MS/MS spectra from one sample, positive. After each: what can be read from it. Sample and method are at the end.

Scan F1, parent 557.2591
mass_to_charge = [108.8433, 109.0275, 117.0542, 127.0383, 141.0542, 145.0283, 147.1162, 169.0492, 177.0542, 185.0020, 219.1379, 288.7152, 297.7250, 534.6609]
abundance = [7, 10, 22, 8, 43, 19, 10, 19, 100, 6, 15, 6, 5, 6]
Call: Low-mass fragments fit 169.0492 C8H9O4+, 147.1162 C11H15+, 141.0542 C7H9O3+, 127.0383 C6H7O3+, 117.0542 C5H9O3+. Formula: undetermined. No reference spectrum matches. It comes off at 12.4 min.

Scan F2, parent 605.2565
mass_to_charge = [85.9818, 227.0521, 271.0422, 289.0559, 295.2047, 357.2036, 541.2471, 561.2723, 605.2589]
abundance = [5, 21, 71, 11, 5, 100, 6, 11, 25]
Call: Likely formula C29H42O12 ([M+Na]+, ion C29H42NaO12+). It comes off at 12.6 min.

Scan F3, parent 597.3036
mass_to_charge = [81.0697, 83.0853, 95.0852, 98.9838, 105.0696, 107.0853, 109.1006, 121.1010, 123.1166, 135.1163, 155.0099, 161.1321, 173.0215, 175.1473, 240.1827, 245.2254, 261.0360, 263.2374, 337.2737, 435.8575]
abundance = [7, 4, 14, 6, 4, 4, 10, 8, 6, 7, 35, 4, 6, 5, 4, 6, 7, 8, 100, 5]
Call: Ion formula C27H50O12P+; adduct and structure open. It comes off at 12.8 min.

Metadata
Organism: Sorghum bicolor
MS platform: Orbitrap Fusion
Preparation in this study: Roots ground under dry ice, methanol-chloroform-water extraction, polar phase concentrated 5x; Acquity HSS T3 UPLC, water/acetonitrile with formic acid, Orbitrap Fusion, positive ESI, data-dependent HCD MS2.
Sample metadata: material: root; strain: accession PI29; method: HSS T3 reversed-phase LC, positive ESI, Orbitrap Fusion
Dataset: Sorghum Root Metabolomics
Tags: Sorghum, root, plant
Repository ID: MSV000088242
